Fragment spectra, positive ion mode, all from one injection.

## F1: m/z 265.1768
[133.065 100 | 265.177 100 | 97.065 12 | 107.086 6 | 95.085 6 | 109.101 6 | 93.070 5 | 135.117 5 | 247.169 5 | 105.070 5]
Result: Best ion formula, uncertain: C14H26NaO3+. Another ion of the same compound would help confirm this. RT = 229 s

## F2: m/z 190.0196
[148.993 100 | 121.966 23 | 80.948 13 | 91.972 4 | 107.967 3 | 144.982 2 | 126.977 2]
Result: Ranked ion formulas (unconfirmed): C6H9ClN3S+ (55% of fragment height). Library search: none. RT = 582 s

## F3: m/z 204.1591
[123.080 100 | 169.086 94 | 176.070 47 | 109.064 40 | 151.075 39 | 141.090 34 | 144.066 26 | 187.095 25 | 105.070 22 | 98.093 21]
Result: Best ion formula, uncertain: C10H22NO3+. RT = 62 s

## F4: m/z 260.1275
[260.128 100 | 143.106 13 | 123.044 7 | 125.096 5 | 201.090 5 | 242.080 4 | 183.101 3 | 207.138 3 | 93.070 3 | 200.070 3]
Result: The ion is C15H18NO3+. Estimated probability 0.98. RT = 139 s.
Assigned peaks: 93.070 = C7H9+; 123.044 = C7H7O2+; 125.096 = C8H13O+; 183.101 = C10H15O3+ (C5H3N lost); 200.070 = C12H10NO2+ (C3H8O lost); 201.090 = C13H13O2+ (C2H5NO lost); 260.128 = precursor

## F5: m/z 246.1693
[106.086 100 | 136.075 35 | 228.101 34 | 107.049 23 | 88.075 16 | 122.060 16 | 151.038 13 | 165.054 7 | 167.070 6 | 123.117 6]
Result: Best ion formula, uncertain: C12H24NO4+. Estimated probability 0.84. RT = 82 s.
Assigned peaks: 88.075 = C4H10NO+; 106.086 = C4H12NO2+; 107.049 = C7H7O+; 122.060 = C7H8NO+; 123.117 = C9H15+

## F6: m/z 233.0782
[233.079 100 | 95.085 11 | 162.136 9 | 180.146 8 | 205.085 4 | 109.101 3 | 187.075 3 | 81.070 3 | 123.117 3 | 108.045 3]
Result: Best ion formula, uncertain: C11H14NaO4+. RT = 182 s

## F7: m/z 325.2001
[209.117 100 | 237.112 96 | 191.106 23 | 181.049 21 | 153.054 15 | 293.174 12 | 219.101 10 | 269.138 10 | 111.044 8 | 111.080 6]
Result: Likely formula C18H28O5 ([M+H]+, ion C18H29O5+). Estimated probability 0.83. RT = 265 s.
Assigned peaks: 111.044 = C6H7O2+; 111.080 = C7H11O+; 153.054 = C8H9O3+; 181.049 = C9H9O4+; 191.106 = C12H15O2+; 209.117 = C12H17O3+; 237.112 = C13H17O4+ (C5H12O lost); 269.138 = C14H21O5+ (C4H8 lost); 293.174 = C17H25O4+ (CH4O lost)

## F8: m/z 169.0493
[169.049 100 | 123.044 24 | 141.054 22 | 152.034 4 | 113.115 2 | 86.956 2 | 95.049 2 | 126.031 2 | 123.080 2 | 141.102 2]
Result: Likely formula C8H8O4 ([M+H]+, ion C8H9O4+). Estimated probability 0.90. RT = 72 s.
Possible structures for C8H8O4 [M+H]+ (probability): 2,3,5-trihydroxy-6-methylbenzaldehyde, Cc1c(O)cc(O)c(O)c1C=O (5%); 2,3-Dihydroxy-4-methoxybenzaldehyde, COc1ccc(C=O)c(O)c1O (4%); 4,4a-dihydrocyclopenta[d][1,3]dioxin-6-yl formate, O=COC1=CC2COCOC2=C1 (4%); not listed (87%)
Assigned peaks: 95.049 = C6H7O+ (C2H2O3 lost); 123.044 = C7H7O2+ (CH2O2 lost); 141.054 = C7H9O3+ (CO lost); 169.049 = precursor

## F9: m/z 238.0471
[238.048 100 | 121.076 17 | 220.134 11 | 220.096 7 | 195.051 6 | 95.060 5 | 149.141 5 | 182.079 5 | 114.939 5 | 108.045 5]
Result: Best ion formula, uncertain: C12H9NNaO3+. Another ion of the same compound would help confirm this. RT = 150 s

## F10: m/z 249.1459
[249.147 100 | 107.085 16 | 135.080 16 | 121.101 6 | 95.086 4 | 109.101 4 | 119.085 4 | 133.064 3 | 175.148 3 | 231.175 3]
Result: Likely formula C13H22O3 ([M+Na]+, ion C13H22NaO3+). Another ion of the same compound would help confirm this. Estimated probability 0.77. RT = 223 s.
Assigned peaks: 95.086 = C7H11+; 107.085 = C8H11+; 109.101 = C8H13+; 119.085 = C9H11+; 121.101 = C9H13+; 133.064 = C9H9O+; 135.080 = C9H11O+; 175.148 = C13H19+ (H3NaO3 lost); 249.147 = precursor

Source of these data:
Source: Homo sapiens
Mass spectrometer: Q Exactive
Study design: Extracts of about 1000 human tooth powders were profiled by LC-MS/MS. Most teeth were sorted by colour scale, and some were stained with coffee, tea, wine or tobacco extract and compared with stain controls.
Clinical group: no disease reported
Method: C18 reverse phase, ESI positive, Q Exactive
Material: tooth powder
Extract: methanol-water (1:1)
Title: phase2 1000 teeth
